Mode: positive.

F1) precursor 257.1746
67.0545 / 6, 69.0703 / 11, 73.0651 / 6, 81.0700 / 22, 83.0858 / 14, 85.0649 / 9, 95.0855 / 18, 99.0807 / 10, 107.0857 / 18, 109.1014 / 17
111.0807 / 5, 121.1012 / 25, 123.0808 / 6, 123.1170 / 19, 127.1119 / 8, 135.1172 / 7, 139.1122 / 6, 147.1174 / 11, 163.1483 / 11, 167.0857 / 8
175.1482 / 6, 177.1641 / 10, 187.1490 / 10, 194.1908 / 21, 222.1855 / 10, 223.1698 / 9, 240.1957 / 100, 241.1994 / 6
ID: Tentative composition C14H25O4+. This spectrum alone may not be enough to confirm it. Observed at 4.1 min.
Peaks:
  m/z 67.0545 C5H7+
  m/z 69.0703 C5H9+
  m/z 73.0651 C4H9O+
  m/z 81.0700 C6H9+
  m/z 83.0858 C6H11+
  m/z 85.0649 C5H9O+
  m/z 95.0855 C7H11+
  m/z 99.0807 C6H11O+
  m/z 107.0857 C8H11+
  m/z 109.1014 C8H13+
  m/z 111.0807 C7H11O+
  m/z 121.1012 C9H13+
  m/z 123.0808 C8H11O+
  m/z 123.1170 C9H15+
  m/z 127.1119 C8H15O+
  m/z 135.1172 C10H15+
  m/z 139.1122 C9H15O+
  m/z 147.1174 C11H15+
  m/z 163.1483 C12H19+ (loss of C2H6O4)
  m/z 175.1482 C13H19+ (loss of CH6O4)
  m/z 177.1641 C13H21+ (loss of CH4O4)

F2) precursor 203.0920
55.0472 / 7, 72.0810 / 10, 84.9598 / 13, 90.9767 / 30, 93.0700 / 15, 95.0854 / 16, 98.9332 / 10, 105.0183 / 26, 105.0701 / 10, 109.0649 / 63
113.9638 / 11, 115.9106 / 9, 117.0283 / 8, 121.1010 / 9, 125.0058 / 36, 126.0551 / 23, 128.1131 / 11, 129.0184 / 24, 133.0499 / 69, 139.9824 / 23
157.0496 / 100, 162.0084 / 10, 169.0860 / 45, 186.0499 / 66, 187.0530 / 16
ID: Tentative composition C9H15O5+. This scan alone may not settle the call. Observed at 3.6 min.
Peaks:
  m/z 93.0700 C7H9+
  m/z 95.0854 C7H11+
  m/z 105.0183 C3H5O4+ (loss of C6H10O)
  m/z 105.0701 C8H9+ (loss of CH6O5)
  m/z 109.0649 C7H9O+ (loss of C2H6O4)
  m/z 129.0184 C5H5O4+ (loss of C4H10O)
  m/z 133.0499 C5H9O4+ (loss of C4H6O)
  m/z 157.0496 C7H9O4+ (loss of C2H6O)

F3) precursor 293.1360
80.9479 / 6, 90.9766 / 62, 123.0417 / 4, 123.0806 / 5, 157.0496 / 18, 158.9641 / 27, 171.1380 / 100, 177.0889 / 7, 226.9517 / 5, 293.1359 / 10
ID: Tentative composition C14H22NaO5+. This ion alone may not settle the call. Observed at 3.8 min.
Peaks:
  m/z 123.0417 C5H8NaO2+
  m/z 123.0806 C8H11O+
  m/z 157.0496 C7H9O4+
  m/z 171.1380 C10H19O2+
  m/z 177.0889 C9H14NaO2+
  m/z 293.1359 precursor

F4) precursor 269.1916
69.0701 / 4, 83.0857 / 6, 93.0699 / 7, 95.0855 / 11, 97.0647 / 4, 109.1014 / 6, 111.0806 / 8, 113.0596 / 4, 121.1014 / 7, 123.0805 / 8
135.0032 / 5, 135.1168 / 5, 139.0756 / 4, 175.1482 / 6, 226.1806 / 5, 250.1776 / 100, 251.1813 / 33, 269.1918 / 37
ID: Small ions: 135.1168 C10H15+, 123.0805 C8H11O+, 121.1014 C9H13+, 111.0806 C7H11O+, 109.1014 C8H13+, 95.0855 C7H11+, 93.0699 C7H9+, 83.0857 C6H11+. Observed at 4.1 min.

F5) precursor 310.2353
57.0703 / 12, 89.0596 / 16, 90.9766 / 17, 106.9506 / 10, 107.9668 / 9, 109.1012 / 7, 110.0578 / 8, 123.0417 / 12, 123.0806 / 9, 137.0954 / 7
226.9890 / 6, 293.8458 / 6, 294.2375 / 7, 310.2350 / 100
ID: The ion is C16H33NNaO3+. This ion alone may not settle the call. Observed at 4.4 min.
Peaks:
  m/z 57.0703 C4H9+
  m/z 109.1012 C8H13+
  m/z 110.0578 C4H9NNaO+
  m/z 123.0417 C5H8NaO2+
  m/z 123.0806 C8H11O+
  m/z 137.0954 C9H13O+
  m/z 310.2350 precursor

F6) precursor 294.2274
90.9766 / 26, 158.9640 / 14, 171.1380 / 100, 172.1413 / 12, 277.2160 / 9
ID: The ion is C14H32NO5+. Much of the strong signal is not assigned to this ion. Observed at 4.4 min.

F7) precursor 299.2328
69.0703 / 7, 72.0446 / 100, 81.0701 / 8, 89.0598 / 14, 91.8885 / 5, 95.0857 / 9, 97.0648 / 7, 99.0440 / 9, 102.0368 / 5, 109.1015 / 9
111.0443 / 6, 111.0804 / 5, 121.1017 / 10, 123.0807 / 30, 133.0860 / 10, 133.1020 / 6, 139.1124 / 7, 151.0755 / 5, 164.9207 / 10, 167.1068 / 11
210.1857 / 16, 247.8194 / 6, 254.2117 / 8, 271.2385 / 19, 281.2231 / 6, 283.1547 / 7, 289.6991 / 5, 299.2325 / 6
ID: C16H31N2O3+; most likely C16H30N2O3 as [M+H]+. No structure assigned. Observed at 3.9 min.
Peaks:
  m/z 69.0703 C5H9+
  m/z 72.0446 C3H6NO+
  m/z 81.0701 C6H9+
  m/z 95.0857 C7H11+
  m/z 97.0648 C6H9O+
  m/z 99.0440 C5H7O2+
  m/z 109.1015 C8H13+
  m/z 111.0443 C6H7O2+
  m/z 111.0804 C7H11O+
  m/z 121.1017 C9H13+
  m/z 123.0807 C8H11O+
  m/z 133.1020 C10H13+
  m/z 139.1124 C9H15O+
  m/z 151.0755 C9H11O2+
  m/z 167.1068 C10H15O2+
  m/z 210.1857 C13H24NO+ (loss of C3H7NO2)
  m/z 254.2117 C15H28NO2+ (loss of CH3NO)
  m/z 271.2385 C15H31N2O2+ (loss of CO)
  m/z 281.2231 C16H29N2O2+ (loss of H2O)
  m/z 299.2325 precursor

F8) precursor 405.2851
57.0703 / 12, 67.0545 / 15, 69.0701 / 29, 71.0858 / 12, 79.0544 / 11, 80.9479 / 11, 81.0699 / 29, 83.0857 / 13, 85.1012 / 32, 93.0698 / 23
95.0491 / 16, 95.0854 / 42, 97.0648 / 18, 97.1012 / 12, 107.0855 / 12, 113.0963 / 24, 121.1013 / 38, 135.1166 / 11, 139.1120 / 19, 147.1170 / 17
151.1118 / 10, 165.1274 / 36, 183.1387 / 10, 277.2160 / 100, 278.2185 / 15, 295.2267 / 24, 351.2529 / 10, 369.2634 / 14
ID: A weak lead: MG 18:1;O3, C21H40O7, [M+H]+. Observed at 4.2 min.
Peaks:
  m/z 57.0703 C4H9+
  m/z 67.0545 C5H7+
  m/z 69.0701 C5H9+
  m/z 71.0858 C5H11+
  m/z 79.0544 C6H7+
  m/z 81.0699 C6H9+
  m/z 83.0857 C6H11+
  m/z 85.1012 C6H13+
  m/z 93.0698 C7H9+
  m/z 95.0491 C6H7O+
  m/z 95.0854 C7H11+
  m/z 97.0648 C6H9O+
  m/z 97.1012 C7H13+
  m/z 107.0855 C8H11+
  m/z 113.0963 C7H13O+
  m/z 121.1013 C9H13+
  m/z 135.1166 C10H15+
  m/z 139.1120 C9H15O+
  m/z 147.1170 C11H15+
  m/z 151.1118 C10H15O+
  m/z 165.1274 C11H17O+
  m/z 183.1387 C11H19O2+
  m/z 277.2160 C18H29O2+
  m/z 295.2267 C18H31O3+
  m/z 351.2529 C21H35O4+ (loss of 3 H2O)
  m/z 369.2634 C21H37O5+ (loss of 2 H2O)

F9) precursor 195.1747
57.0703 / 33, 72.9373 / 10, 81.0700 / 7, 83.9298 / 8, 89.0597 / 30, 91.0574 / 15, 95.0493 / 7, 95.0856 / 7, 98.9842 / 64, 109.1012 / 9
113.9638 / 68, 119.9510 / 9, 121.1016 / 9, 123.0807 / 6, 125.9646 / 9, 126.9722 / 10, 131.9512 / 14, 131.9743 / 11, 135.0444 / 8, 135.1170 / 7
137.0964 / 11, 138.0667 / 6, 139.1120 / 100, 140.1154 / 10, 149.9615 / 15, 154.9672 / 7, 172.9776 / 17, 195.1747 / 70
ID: C13H23O+; most likely C13H22O as [M+H]+. No structure assigned. Observed at 5.3 min.

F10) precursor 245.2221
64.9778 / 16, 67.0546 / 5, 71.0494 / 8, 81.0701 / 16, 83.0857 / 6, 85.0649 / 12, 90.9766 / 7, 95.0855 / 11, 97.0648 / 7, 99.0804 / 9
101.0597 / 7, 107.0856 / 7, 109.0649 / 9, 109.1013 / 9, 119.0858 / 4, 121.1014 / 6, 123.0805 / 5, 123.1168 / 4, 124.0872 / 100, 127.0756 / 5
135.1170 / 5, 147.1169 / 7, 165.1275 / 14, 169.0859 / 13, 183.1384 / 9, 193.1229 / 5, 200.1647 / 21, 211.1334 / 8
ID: Losses from the precursor: C2H7N to 200.1647. Small ions: 109.1013 C8H13+, 101.0597 C5H9O2+, 99.0804 C6H11O+, 95.0855 C7H11+, 85.0649 C5H9O+, 83.0857 C6H11+, 71.0494 C4H7O+. Observed at 3.4 min.

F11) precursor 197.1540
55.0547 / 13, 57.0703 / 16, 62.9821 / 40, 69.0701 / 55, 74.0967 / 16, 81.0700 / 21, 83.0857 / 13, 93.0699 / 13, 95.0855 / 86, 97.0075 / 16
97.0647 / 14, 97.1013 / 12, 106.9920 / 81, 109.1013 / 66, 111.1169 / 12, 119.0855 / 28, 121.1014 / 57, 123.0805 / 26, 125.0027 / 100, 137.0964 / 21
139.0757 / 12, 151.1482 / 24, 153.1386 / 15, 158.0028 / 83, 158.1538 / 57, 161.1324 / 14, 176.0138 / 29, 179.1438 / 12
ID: The ion is C12H21O2+. Observed at 4.0 min.
Peaks:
  m/z 55.0547 C4H7+
  m/z 57.0703 C4H9+
  m/z 69.0701 C5H9+
  m/z 81.0700 C6H9+
  m/z 83.0857 C6H11+
  m/z 93.0699 C7H9+
  m/z 95.0855 C7H11+
  m/z 97.0647 C6H9O+
  m/z 97.1013 C7H13+
  m/z 109.1013 C8H13+ (loss of C4H8O2)
  m/z 111.1169 C8H15+ (loss of C4H6O2)
  m/z 119.0855 C9H11+ (loss of C3H10O2)
  m/z 121.1014 C9H13+ (loss of C3H8O2)
  m/z 123.0805 C8H11O+ (loss of C4H10O)
  m/z 137.0964 C9H13O+ (loss of C3H8O)
  m/z 139.0757 C8H11O2+ (loss of C4H10)
  m/z 151.1482 C11H19+ (loss of CH2O2)
  m/z 161.1324 C12H17+ (loss of 2 H2O)
  m/z 179.1438 C12H19O+ (loss of H2O)

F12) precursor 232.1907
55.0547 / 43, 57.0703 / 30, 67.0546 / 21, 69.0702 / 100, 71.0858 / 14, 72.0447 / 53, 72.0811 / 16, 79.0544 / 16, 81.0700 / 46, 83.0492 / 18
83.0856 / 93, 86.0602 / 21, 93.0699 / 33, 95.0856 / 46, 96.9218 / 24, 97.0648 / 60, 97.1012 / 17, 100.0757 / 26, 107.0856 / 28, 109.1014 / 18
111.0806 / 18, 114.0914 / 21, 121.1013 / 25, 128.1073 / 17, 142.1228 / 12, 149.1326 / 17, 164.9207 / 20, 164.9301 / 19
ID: C12H26NO3+; most likely C12H25NO3 as [M+H]+. No structure assigned. Observed at 3.9 min.
Peaks:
  m/z 55.0547 C4H7+
  m/z 57.0703 C4H9+
  m/z 67.0546 C5H7+
  m/z 69.0702 C5H9+
  m/z 71.0858 C5H11+
  m/z 72.0447 C3H6NO+
  m/z 72.0811 C4H10N+
  m/z 79.0544 C6H7+
  m/z 81.0700 C6H9+
  m/z 83.0492 C5H7O+
  m/z 83.0856 C6H11+
  m/z 86.0602 C4H8NO+
  m/z 93.0699 C7H9+
  m/z 95.0856 C7H11+
  m/z 97.0648 C6H9O+
  m/z 97.1012 C7H13+
  m/z 100.0757 C5H10NO+
  m/z 107.0856 C8H11+
  m/z 109.1014 C8H13+
  m/z 111.0806 C7H11O+
  m/z 114.0914 C6H12NO+
  m/z 121.1013 C9H13+
  m/z 128.1073 C7H14NO+
  m/z 142.1228 C8H16NO+ (loss of C4H10O2)
  m/z 149.1326 C11H17+ (loss of CH9NO3)

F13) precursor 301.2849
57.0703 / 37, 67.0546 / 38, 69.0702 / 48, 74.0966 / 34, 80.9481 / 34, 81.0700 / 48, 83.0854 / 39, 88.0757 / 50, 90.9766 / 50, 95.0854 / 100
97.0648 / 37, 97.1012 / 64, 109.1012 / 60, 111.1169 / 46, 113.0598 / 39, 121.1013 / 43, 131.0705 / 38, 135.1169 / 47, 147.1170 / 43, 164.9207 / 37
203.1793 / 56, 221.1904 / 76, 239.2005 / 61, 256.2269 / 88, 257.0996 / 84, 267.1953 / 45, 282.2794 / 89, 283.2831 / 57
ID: Losses from the precursor: C2H7N to 256.2269. Small ions: 111.1169 C8H15+, 109.1012 C8H13+, 97.1012 C7H13+, 97.0648 C6H9O+, 95.0854 C7H11+, 88.0757 C4H10NO+, 83.0854 C6H11+, 81.0700 C6H9+, 74.0966 C4H12N+, 69.0702 C5H9+, 67.0546 C5H7+, 57.0703 C4H9+. Observed at 4.8 min.

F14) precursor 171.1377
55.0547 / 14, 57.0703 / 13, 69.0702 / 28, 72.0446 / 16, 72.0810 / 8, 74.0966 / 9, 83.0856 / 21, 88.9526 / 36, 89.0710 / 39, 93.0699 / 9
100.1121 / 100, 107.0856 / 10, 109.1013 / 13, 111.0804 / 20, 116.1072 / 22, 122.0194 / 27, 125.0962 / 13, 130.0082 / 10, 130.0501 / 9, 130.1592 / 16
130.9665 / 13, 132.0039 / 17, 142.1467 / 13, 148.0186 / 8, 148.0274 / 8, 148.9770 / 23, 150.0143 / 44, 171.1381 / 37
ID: C10H19O2+; most likely C10H18O2 as [M+H]+. No structure assigned. Much of the strong signal is not assigned to this ion. Observed at 4.2 min.

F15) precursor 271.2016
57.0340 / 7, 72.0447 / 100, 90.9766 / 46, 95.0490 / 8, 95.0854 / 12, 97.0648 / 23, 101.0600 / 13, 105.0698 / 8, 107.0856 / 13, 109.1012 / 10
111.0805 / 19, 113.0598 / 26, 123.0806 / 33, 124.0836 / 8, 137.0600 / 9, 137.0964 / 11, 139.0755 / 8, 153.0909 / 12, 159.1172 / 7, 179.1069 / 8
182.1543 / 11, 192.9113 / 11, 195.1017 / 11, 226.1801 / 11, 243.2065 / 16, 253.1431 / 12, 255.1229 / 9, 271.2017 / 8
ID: Losses from the precursor: CO to 243.2065, CH3NO to 226.1801. Small ions: 137.0964 C9H13O+, 123.0806 C8H11O+, 113.0598 C6H9O2+, 111.0805 C7H11O+, 109.1012 C8H13+, 107.0856 C8H11+, 105.0698 C8H9+, 101.0600 C5H9O2+, 97.0648 C6H9O+, 95.0854 C7H11+, 95.0490 C6H7O+, 72.0447 C3H6NO+, 57.0340 C3H5O+. Observed at 3.4 min.

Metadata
Sample metadata: a blank or control run
